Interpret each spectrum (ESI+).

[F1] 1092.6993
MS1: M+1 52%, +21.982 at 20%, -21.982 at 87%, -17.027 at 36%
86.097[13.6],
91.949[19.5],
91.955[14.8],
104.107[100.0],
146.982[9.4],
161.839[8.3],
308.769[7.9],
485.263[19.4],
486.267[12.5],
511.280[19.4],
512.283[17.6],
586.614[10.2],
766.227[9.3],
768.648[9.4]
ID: Small ions: 104.107 C5H14NO+, 86.097 C5H12N+. Commonly read as 104.107 (choline), though other structures fit. It comes off at 3.5 min. Energy setting: 27.5.

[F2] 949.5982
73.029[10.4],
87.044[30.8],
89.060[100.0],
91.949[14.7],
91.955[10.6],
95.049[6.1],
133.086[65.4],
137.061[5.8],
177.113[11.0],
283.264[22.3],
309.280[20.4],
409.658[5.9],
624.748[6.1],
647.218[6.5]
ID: Small ions: 89.060 C4H9O2+, 87.044 C4H7O2+, 73.029 C3H5O2+. Commonly read as 89.060 (polyethylene glycol unit), though other structures fit. It comes off at 2.8 min. Energy setting: 27.5.

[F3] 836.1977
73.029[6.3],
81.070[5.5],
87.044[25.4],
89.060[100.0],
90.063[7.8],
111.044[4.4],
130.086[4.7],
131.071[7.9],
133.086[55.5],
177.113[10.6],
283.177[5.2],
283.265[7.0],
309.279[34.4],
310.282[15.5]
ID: Small ions: 89.060 C4H9O2+, 87.044 C4H7O2+, 81.070 C6H9+, 73.029 C3H5O2+. Commonly read as 89.060 (polyethylene glycol unit), though other structures fit. It comes off at 3.2 min. Energy setting: 27.5.

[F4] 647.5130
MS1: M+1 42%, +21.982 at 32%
184.074[100.0] C5H15NO4P+
ID: C35H72N2O6P+; most likely C35H71N2O6P as [M+H]+. No structure assigned. Likely class: Sphingolipids. Confidence 0.85. It comes off at 5.7 min. Energy setting: 27.5.

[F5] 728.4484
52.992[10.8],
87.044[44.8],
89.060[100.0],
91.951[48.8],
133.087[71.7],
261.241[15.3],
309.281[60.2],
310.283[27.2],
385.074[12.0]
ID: Small ions: 89.060 C4H9O2+, 87.044 C4H7O2+. Commonly read as 89.060 (polyethylene glycol unit), though other structures fit. It comes off at 3.2 min. Energy setting: 27.5.

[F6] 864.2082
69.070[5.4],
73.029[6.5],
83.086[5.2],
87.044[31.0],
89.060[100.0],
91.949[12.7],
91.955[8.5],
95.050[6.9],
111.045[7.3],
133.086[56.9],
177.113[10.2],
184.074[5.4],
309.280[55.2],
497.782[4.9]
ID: Small ions: 89.060 C4H9O2+, 87.044 C4H7O2+, 83.086 C6H11+, 73.029 C3H5O2+, 69.070 C5H9+. Commonly read as 89.060 (polyethylene glycol unit), though other structures fit. It comes off at 3.2 min. Energy setting: 27.5.

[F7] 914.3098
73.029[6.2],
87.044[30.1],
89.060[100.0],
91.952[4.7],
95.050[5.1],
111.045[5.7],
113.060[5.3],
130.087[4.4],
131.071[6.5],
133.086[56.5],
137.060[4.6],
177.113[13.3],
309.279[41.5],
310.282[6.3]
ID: Small ions: 89.060 C4H9O2+, 87.044 C4H7O2+, 73.029 C3H5O2+. Commonly read as 89.060 (polyethylene glycol unit), though other structures fit. The spectrum may be mixed. It comes off at 2.8 min. Energy setting: 27.5.

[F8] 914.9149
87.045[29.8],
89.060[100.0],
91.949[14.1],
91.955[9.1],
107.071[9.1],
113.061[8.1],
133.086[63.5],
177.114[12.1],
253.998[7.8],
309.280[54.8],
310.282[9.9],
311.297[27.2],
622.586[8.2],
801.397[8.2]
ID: Small ions: 107.071 C4H11O3+, 89.060 C4H9O2+, 87.045 C4H7O2+. Commonly read as 89.060 (polyethylene glycol unit), though other structures fit. The spectrum may be mixed. It comes off at 3.8 min. Energy setting: 27.5.

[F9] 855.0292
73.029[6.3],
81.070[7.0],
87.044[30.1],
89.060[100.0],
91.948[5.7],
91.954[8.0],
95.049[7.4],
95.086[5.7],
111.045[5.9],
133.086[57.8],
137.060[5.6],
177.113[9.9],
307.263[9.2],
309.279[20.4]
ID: Small ions: 95.086 C7H11+, 89.060 C4H9O2+, 87.044 C4H7O2+, 81.070 C6H9+, 73.029 C3H5O2+. Commonly read as 89.060 (polyethylene glycol unit), though other structures fit. It comes off at 2.6 min. Energy setting: 27.5.

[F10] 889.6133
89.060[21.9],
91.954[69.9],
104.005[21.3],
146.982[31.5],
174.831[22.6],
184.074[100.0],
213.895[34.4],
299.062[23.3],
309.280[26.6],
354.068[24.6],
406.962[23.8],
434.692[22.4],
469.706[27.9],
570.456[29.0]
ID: Small ions: 89.060 C4H9O2+. Commonly read as 89.060 (polyethylene glycol unit), though other structures fit. It comes off at 7.5 min. Energy setting: 27.5.

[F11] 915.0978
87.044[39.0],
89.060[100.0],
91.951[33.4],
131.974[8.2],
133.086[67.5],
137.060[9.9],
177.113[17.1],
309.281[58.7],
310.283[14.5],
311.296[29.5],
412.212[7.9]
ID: Small ions: 89.060 C4H9O2+, 87.044 C4H7O2+. Commonly read as 89.060 (polyethylene glycol unit), though other structures fit. The spectrum may be mixed. It comes off at 3.8 min. Energy setting: 27.5.

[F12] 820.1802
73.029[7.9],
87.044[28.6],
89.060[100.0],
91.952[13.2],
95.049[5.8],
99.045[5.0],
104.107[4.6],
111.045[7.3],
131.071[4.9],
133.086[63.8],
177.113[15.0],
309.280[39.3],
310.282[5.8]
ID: Small ions: 89.060 C4H9O2+, 87.044 C4H7O2+, 73.029 C3H5O2+. Commonly read as 89.060 (polyethylene glycol unit), though other structures fit. The spectrum may be mixed. It comes off at 2.9 min. Energy setting: 27.5.

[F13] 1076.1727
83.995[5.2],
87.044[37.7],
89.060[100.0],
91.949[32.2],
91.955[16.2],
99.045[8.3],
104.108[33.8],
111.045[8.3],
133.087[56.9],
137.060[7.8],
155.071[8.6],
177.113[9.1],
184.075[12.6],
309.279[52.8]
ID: Small ions: 104.108 C5H14NO+, 89.060 C4H9O2+, 87.044 C4H7O2+. Commonly read as 104.108 (choline), 89.060 (polyethylene glycol unit), though other structures fit. It comes off at 3.2 min. Energy setting: 27.5.

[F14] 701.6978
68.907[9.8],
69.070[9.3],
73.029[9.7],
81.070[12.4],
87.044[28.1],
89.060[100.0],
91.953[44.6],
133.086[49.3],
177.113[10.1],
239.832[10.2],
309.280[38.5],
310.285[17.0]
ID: Small ions: 89.060 C4H9O2+, 87.044 C4H7O2+, 81.070 C6H9+, 73.029 C3H5O2+, 69.070 C5H9+. Commonly read as 89.060 (polyethylene glycol unit), though other structures fit. It comes off at 3.2 min. Energy setting: 27.5.

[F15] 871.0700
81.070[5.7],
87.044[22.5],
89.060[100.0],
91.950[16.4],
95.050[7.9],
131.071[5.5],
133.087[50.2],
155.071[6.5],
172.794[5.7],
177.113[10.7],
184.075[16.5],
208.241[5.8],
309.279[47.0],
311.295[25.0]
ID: Small ions: 89.060 C4H9O2+, 87.044 C4H7O2+, 81.070 C6H9+. Commonly read as 89.060 (polyethylene glycol unit), though other structures fit. The spectrum may be mixed. It comes off at 3.8 min. Energy setting: 27.5.

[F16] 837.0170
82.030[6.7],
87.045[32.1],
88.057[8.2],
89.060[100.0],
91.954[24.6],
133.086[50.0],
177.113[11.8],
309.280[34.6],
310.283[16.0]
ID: Small ions: 89.060 C4H9O2+, 87.045 C4H7O2+. Commonly read as 89.060 (polyethylene glycol unit), though other structures fit. It comes off at 3.2 min. Energy setting: 27.5.

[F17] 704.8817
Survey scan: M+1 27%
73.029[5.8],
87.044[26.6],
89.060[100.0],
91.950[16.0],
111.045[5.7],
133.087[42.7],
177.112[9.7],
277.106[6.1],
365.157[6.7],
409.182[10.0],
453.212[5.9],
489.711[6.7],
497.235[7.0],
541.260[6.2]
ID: Small ions: 89.060 C4H9O2+, 87.044 C4H7O2+, 73.029 C3H5O2+. Commonly read as 89.060 (polyethylene glycol unit), though other structures fit. It comes off at 1.5 min. Energy setting: 27.5.

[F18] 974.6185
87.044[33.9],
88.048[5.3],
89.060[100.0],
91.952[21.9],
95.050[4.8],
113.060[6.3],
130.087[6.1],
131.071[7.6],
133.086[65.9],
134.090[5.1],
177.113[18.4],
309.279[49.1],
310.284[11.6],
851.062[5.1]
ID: Small ions: 131.071 C6H11O3+, 89.060 C4H9O2+, 87.044 C4H7O2+. Commonly read as 89.060 (polyethylene glycol unit), though other structures fit. It comes off at 3.1 min. Energy setting: 27.5.

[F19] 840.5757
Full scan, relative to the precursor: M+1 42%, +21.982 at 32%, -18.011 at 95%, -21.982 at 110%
86.096[10.9] C5H12N+,
87.044[13.0] C4H7O2+,
89.060[46.1],
91.951[36.0],
133.087[23.9],
184.074[100.0],
186.054[9.2],
309.279[37.4],
310.281[10.1],
330.248[11.7],
381.084[9.5],
657.509[70.2],
781.493[11.8],
782.493[14.4] C40H74NNaO10P+ (loss of C4H10)
ID: Tentative composition C44H84NNaO10P+. Another ion of the same compound would help confirm this. Confidence 0.59. It comes off at 5.8 min. Energy setting: 27.5.

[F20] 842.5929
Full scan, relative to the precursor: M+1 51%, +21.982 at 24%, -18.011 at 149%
80.979[5.0],
89.060[5.7],
91.948[11.9],
91.953[11.7],
133.087[6.2],
184.074[100.0] C5H15NO4P+,
265.946[5.8],
341.970[6.8],
445.025[5.7],
619.920[6.0]
ID: Tentative composition C46H85NO10P+. Confidence 0.59. It comes off at 6.3 min. Energy setting: 27.5.

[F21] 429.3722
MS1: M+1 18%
57.070[13.3] C4H9+,
71.086[12.2] C5H11+,
91.953[11.7],
144.831[6.1],
163.112[22.9] C11H15O+,
165.092[100.0] C10H13O2+,
177.091[6.4] C11H13O2+,
181.902[5.6],
191.108[9.3] C12H15O2+,
205.123[12.9] C13H17O2+,
219.138[7.0] C14H19O2+,
233.155[8.6] C15H21O2+,
281.766[6.6],
429.377[29.7] C29H49O2+ precursor
ID: Tentative composition C29H49O2+. Confidence 0.81. It comes off at 8.2 min. Energy setting: 27.5.
Ranked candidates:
- Cc1c(C)c2c(c(C)c1O)CCC(C)(C=CCC(C)CCCC(C)CCCC(C)C)O2 as [M+H]+ 0.20
- 13-hydroxy-alpha-tocopherol, Cc1c(C)c2c(c(C)c1O)CCC(C)(CCCC(C)CCCC(C)CCCC(C)CO)O2 as [M+H-H2O]+ 0.04
- Cc1c(C)c2c(c(C)c1O)CCC(C)(CCCC(C)CCCC(C)CCCC(C)(C)O)O2 as [M+H-H2O]+ 0.03
- Cc1c(C)c2c(c(C)c1O)CCC(C)(CCCC(C)CCCC(C)CCC1CC1C)O2 as [M+H]+ 0.03
- other 0.70

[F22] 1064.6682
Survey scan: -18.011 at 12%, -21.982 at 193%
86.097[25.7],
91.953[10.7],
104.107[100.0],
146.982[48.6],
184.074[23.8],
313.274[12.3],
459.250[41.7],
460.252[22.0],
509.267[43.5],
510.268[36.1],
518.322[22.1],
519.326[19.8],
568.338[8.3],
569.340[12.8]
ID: Small ions: 104.107 C5H14NO+, 86.097 C5H12N+. Commonly read as 104.107 (choline), though other structures fit. It comes off at 3.0 min. Energy setting: 27.5.

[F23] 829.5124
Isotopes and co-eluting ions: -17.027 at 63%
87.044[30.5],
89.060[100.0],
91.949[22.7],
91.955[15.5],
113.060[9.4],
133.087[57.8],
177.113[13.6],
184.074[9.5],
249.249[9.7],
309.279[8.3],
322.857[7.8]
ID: Small ions: 89.060 C4H9O2+, 87.044 C4H7O2+. Commonly read as 89.060 (polyethylene glycol unit), though other structures fit. It comes off at 2.4 min. Energy setting: 27.5.

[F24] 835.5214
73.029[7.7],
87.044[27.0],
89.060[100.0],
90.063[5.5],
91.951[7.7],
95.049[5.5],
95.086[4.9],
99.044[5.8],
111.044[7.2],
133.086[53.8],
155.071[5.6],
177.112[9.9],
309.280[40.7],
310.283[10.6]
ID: Small ions: 89.060 C4H9O2+, 87.044 C4H7O2+, 73.029 C3H5O2+. Commonly read as 89.060 (polyethylene glycol unit), though other structures fit. It comes off at 3.1 min. Energy setting: 27.5.

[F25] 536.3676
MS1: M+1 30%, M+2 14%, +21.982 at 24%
86.097[5.6] C5H12N+,
104.107[54.7] C5H14NO+,
184.074[100.0] C5H15NO4P+,
518.364[5.9] C27H53NO6P+ (loss of H2O),
536.373[8.9] C27H55NO7P+ precursor
ID: Tentatively the lipid LPC 19:1 (C27H54NO7P, [M+H]+). Confidence 0.65. It comes off at 3.6 min. Energy setting: 27.5.

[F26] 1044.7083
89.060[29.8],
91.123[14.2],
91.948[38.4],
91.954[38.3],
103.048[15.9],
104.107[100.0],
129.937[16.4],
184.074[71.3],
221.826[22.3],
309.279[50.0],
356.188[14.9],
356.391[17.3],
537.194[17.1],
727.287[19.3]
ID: Small ions: 104.107 C5H14NO+, 89.060 C4H9O2+. Commonly read as 104.107 (choline), 89.060 (polyethylene glycol unit), though other structures fit. It comes off at 4.1 min. Energy setting: 27.5.

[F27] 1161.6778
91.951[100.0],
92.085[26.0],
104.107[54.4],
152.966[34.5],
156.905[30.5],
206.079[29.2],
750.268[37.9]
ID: Tentative composition C60H104N2NaO14P2+. Another ion of the same compound would help confirm this. Some main peaks are unassigned, so the spectrum may be mixed. It comes off at 3.0 min. Energy setting: 27.5.

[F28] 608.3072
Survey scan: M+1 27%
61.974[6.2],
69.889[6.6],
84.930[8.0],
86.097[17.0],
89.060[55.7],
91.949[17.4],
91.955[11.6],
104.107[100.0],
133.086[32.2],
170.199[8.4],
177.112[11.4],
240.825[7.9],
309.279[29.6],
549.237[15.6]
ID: Candidate ion formulas, none certain: C31H46NO11+ (65% of fragment height). Mass differences fit C3H9N to 549.237. Small ions: 104.107 C5H14NO+, 89.060 C4H9O2+, 86.097 C5H12N+. Commonly read as 104.107 (choline), 89.060 (polyethylene glycol unit), 86.097 (leucine or isoleucine immonium), though other structures fit. It comes off at 3.0 min. Energy setting: 27.5.

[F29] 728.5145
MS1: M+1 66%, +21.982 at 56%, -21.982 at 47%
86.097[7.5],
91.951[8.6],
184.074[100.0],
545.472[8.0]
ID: Tentative composition C38H74NNaO8P+. The selected precursor is its M+2 isotope peak. Confidence 0.67. It comes off at 7.2 min. Energy setting: 27.5.

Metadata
Species: Mus musculus
Instrument: Thermo Q Exactive Orbitrap
Medium: high-fat diet
Material: blood plasma
Treatment: vehicle
Sample: chromatography: Reversed phase; Thermo Acclaim C30 (150 x 2.1mm,3um); diet: HFD; sample source: Plasma
Title: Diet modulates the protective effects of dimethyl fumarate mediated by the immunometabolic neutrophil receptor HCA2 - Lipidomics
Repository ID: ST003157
